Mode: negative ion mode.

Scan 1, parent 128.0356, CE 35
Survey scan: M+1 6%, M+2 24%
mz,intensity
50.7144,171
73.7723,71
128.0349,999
Composition C5H6NO3-; not identified further. A better scan would help confirm this. Retention time: 385 s.

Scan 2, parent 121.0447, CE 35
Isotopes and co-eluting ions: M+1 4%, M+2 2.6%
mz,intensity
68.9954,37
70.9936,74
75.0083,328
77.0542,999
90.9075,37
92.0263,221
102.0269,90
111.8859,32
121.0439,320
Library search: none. No formula scored well. Losses from the precursor: CO2 to 77.0542. Retention time: 386 s.

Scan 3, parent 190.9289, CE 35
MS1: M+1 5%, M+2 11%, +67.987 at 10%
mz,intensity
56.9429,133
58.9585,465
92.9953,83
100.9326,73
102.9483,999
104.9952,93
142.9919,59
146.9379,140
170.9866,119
Likely inorganic or metal-containing ion. Estimated probability 0.80. Retention time: 387 s.

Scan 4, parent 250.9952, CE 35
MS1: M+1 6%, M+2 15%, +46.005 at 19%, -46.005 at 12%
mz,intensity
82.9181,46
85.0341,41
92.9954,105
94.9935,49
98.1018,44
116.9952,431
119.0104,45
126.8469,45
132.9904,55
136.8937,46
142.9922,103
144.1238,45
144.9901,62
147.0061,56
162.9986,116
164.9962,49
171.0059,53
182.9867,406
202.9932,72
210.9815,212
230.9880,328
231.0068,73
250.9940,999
Ion formula probably C7H2F7O2-. Estimated probability 0.70. Retention time: 387 s.
Peak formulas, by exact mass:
  250.9940 C7H2F7O2- precursor
  230.9880 C7HF6O2-
  182.9867 C6F5O-
  164.9962 C6HF4O-
  162.9986 C4HF6-
  142.9922 C4F5-
  132.9904 C5F3O-
  119.0104 C5H2F3-
  116.9952 C5F3-
  92.9954 C3F3-

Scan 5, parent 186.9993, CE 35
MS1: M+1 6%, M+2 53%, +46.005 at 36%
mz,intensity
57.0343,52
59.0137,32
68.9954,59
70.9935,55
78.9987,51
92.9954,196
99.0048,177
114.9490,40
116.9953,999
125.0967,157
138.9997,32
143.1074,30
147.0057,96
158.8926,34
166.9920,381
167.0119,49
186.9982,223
Likely formula C6H2F6 ([M-H]-, ion C6HF6-). Estimated probability 0.77. Retention time: 391 s.
Structure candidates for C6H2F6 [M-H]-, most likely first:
  0.12 FC(F)(F)C#CC=CC(F)(F)F (in silico)
  0.88 none of these
Peak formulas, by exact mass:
  186.9982 C6HF6- precursor
  166.9920 C6F5-
  116.9953 C5F3-
  99.0048 C5HF2-
  92.9954 C3F3-
  68.9954 CF3-

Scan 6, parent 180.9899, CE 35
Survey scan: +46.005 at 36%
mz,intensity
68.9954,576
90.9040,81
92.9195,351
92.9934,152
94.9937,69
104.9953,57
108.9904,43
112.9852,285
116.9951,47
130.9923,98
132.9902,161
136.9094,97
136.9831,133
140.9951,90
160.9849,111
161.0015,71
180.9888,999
Composition C4F7-; not identified further. This ion alone may not settle the call. Retention time: 392 s.

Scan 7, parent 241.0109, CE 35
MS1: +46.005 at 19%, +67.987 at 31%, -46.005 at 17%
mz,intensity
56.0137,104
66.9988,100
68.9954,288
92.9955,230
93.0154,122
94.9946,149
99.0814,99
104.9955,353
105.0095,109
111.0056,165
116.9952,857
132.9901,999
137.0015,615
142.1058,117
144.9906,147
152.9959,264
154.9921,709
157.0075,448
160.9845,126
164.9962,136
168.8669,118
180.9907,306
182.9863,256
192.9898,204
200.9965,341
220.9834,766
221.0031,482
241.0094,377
Composition C6H4F7O2-; not identified further. Estimated probability 0.97. Retention time: 395 s.
Peak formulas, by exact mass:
  241.0094 C6H4F7O2- precursor
  221.0031 C6H3F6O2-
  157.0075 C5H2F5-
  154.9921 C5F5-
  152.9959 C5HF4O-
  144.9906 C3HF4O2-
  137.0015 C5HF4-
  116.9952 C5F3-
  104.9955 C4F3-
  94.9946 C2HF2O2-
  93.0154 C3H3F2O-
  92.9955 C3F3-
  68.9954 CF3-
  66.9988 C4F-

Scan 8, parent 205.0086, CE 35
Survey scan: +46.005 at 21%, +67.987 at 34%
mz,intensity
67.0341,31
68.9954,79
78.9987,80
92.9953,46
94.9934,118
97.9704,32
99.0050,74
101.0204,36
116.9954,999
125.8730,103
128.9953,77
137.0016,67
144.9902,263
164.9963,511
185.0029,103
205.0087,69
Ion formula probably C6H3F6O-. A better scan would help confirm this. Estimated probability 0.88. Retention time: 395 s.
Peak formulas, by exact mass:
  205.0087 C6H3F6O- precursor
  185.0029 C6H2F5O-
  137.0016 C5HF4-
  116.9954 C5F3-
  99.0050 C5HF2-
  92.9953 C3F3-
  68.9954 CF3-

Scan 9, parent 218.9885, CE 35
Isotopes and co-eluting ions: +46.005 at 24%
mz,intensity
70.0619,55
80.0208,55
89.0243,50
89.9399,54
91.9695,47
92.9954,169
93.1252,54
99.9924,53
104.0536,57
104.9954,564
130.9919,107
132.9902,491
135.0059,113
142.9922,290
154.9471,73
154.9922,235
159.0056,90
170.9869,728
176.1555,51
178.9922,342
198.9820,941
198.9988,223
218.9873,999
Ion formula probably C6HF6O2-. Estimated probability 0.66. Retention time: 399 s.
Structure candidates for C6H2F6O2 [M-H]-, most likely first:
  0.08 4,4,5,5,6,6-hexafluorocyclohexane-1,3-dione, O=C1CC(=O)C(F)(F)C(F)(F)C1(F)F
  0.04 OC1=C(F)C(F)(F)C(F)(F)C(O)=C1F (in silico)
  0.88 none of these
Peak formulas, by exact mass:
  218.9873 C6HF6O2- precursor
  198.9820 C6F5O2-
  170.9869 C5F5O-
  142.9922 C4F5-
  132.9902 C5F3O-
  130.9919 C3F5-
  104.9954 C4F3-
  92.9954 C3F3-

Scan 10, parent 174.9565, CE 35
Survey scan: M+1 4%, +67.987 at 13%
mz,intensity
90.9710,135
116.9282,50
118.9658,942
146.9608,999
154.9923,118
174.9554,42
Likely calcium adduct ion: CaC3H3O6-. Estimated probability 0.89. Retention time: 402 s.

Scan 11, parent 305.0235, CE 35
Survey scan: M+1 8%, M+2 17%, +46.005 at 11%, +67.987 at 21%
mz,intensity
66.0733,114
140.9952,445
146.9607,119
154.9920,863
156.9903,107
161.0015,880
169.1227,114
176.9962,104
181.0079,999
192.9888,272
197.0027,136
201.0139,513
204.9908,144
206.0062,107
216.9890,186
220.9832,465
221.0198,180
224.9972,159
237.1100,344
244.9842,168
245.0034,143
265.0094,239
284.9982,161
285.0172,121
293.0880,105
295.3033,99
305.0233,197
Likely salt cluster ion: C8H12O8Na3-. A better scan would help confirm this. Estimated probability 0.94. Retention time: 404 s.

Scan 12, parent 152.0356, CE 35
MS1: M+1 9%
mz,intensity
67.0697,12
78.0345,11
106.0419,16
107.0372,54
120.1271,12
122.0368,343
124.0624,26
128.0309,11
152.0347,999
Likely formula C7H7NO3 ([M-H]-, ion C7H6NO3-). Retention time: 404 s.

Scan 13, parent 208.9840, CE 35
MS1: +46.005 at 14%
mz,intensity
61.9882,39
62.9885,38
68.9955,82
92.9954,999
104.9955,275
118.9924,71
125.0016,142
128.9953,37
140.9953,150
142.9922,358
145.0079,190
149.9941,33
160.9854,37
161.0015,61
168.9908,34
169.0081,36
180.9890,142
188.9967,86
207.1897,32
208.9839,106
Likely formula C5HF7O ([M-H]-, ion C5F7O-). Estimated probability 0.81. Retention time: 407 s.
Peak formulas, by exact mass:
  208.9839 C5F7O- precursor
  180.9890 C4F7-
  142.9922 C4F5-
  118.9924 C2F5-
  104.9955 C4F3-
  92.9954 C3F3-
  68.9955 CF3-

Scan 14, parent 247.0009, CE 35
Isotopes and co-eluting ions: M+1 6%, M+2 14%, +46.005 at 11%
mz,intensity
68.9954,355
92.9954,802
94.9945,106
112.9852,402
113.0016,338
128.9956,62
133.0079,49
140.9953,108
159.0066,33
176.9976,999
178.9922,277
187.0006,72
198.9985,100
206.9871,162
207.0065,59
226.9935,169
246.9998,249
Composition C8H2F7O-; not identified further. A better scan would help confirm this. Retention time: 408 s.

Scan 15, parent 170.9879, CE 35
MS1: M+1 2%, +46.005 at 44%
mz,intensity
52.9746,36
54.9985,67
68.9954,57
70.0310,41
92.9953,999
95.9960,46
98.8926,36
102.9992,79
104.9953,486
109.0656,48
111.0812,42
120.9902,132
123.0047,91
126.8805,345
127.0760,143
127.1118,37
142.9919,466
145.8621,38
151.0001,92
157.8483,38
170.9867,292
Ion formula probably C5F5O-. Estimated probability 0.82. Retention time: 409 s.
Structure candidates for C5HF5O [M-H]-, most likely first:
  0.07 3,4,4,5,5-pentafluorocyclopent-2-en-1-one, O=C1C=C(F)C(F)(F)C1(F)F
  0.04 2,3,4,5,6-pentafluoro-2H-pyran, FC1=C(F)C(F)=C(F)C(F)O1
  0.04 O=C1C(F)=CC(F)(F)C1(F)F (in silico)
  0.85 none of these
Peak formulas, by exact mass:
  170.9867 C5F5O- precursor
  142.9919 C4F5-
  120.9902 C4F3O-
  104.9953 C4F3-
  92.9953 C3F3-
  68.9954 CF3-
  54.9985 C3F-

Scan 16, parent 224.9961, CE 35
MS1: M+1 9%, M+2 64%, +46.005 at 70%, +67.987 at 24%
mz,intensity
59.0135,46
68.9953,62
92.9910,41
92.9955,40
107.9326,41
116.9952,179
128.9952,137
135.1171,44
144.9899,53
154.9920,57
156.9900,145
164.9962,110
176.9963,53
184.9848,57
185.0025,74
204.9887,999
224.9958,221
Ion formula probably C6H2F7O-. The selected precursor is its M+2 isotope peak. Estimated probability 0.67. Retention time: 421 s.

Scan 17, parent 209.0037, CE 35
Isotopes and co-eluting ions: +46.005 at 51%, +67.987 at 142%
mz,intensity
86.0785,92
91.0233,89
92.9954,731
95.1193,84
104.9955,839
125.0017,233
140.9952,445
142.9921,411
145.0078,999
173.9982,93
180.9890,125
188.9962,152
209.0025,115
Likely formula C5H4F6O2 ([M-H]-, ion C5H3F6O2-). Estimated probability 0.79. Retention time: 422 s.
Peak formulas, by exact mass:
  209.0025 C5H3F6O2- precursor
  145.0078 C4H2F5-
  142.9921 C4F5-
  125.0017 C4HF4-
  104.9955 C4F3-
  92.9954 C3F3-

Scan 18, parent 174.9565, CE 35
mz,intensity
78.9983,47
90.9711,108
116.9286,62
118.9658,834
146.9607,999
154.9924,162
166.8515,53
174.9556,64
Likely calcium adduct ion: CaC3H3O6-. Estimated probability 0.89. Retention time: 422 s.

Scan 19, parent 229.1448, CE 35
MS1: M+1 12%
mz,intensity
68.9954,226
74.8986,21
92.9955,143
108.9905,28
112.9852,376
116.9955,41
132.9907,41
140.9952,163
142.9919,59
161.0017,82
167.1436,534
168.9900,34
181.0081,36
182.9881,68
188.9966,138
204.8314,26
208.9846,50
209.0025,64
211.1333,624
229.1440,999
Tentatively the lipid FA 12:1;O2 (C12H22O4, [M-H]-). Retention time: 426 s.

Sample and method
Organism: Homo sapiens
MS platform: Thermo Orbitrap Fusion Lumos Tribrid
Clinical group: leukemia
Material: pre-infusion CD19 CAR-T cells
Method: reversed-phase negative mode
Run details: sample source: CAR-T cells; outcome: Short term responders
Study: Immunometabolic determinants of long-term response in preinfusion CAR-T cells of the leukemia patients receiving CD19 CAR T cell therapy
